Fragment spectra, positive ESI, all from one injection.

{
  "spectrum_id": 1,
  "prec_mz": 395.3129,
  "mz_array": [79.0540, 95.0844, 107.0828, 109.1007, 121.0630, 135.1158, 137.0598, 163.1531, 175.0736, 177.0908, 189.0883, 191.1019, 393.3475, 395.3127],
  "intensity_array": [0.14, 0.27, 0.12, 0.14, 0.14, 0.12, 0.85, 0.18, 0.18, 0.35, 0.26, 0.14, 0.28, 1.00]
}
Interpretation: By mass alone: 137.0598 C8H9O2+, 135.1158 C10H15+, 109.1007 C8H13+, 95.0844 C7H11+, 79.0540 C6H7+. Observed at 484 s.

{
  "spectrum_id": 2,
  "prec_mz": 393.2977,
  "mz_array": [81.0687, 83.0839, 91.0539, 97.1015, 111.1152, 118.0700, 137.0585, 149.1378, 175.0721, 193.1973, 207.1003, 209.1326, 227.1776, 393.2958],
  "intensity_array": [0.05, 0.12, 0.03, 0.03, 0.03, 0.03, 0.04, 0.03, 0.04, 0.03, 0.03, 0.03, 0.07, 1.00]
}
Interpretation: Ion formula probably C22H42NaO4+. This scan alone may not settle the call. Observed at 488 s.

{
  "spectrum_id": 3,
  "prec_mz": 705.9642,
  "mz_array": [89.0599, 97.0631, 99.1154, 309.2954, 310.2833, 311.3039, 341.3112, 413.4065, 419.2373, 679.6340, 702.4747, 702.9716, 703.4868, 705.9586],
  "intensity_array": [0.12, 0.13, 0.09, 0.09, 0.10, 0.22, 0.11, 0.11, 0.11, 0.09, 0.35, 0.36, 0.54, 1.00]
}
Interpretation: By mass alone: 89.0599 C4H9O2+. Observed at 520 s.

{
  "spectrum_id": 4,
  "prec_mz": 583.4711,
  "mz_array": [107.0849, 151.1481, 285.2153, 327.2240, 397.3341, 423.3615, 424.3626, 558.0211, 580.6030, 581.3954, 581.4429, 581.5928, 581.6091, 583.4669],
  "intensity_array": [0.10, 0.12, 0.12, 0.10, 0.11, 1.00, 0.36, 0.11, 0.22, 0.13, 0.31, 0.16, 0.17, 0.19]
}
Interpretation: Ion formula probably C38H63O4+. Observed at 522 s.

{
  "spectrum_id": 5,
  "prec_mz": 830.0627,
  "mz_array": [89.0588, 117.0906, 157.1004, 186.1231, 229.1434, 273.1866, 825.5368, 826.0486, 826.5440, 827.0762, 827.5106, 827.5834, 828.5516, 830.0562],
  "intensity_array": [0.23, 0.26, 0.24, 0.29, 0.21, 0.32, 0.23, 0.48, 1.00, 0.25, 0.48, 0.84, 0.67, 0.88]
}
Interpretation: By mass alone: 157.1004 C12H13+, 117.0906 C6H13O2+, 89.0588 C4H9O2+. Observed at 523 s.

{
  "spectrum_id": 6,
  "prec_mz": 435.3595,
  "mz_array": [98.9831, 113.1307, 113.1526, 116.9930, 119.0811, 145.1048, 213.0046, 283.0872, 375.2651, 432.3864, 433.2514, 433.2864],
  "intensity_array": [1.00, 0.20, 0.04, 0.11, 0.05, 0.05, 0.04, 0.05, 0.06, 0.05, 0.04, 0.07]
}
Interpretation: Tentatively Tris(2-ethylhexyl)phosphate, CCCCC(CC)COP(=O)(OCC(CC)CCCC)OCC(CC)CCCC (C24H51O4P, [M+H]+). Class: Organic phosphoric acids and derivatives. Observed at 525 s.
Peak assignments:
  98.9831 H4O4P+
Ranked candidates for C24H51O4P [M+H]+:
  Tris(2-ethylhexyl)phosphate, CCCCC(CC)COP(=O)(OCC(CC)CCCC)OCC(CC)CCCC, p=58%
  trioctyl phosphate, CCCCCCCCOP(=O)(OCCCCCCCC)OCCCCCCCC, p=3%
  none of these, p=39%

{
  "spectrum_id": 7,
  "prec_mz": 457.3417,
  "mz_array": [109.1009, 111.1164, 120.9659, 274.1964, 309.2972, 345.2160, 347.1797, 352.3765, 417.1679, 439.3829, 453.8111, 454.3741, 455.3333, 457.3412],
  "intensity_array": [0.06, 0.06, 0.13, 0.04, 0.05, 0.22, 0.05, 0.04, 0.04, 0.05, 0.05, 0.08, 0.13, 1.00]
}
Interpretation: Composition C24H51NaO4P+; not identified further. This scan alone may not settle the call. Observed at 526 s.

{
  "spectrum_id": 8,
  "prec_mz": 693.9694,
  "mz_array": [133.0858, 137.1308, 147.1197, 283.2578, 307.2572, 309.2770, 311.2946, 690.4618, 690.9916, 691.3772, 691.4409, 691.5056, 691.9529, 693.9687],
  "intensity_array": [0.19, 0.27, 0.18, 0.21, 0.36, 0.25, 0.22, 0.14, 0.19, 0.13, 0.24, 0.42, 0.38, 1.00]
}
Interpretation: By mass alone: 133.0858 C6H13O3+. Observed at 536 s.
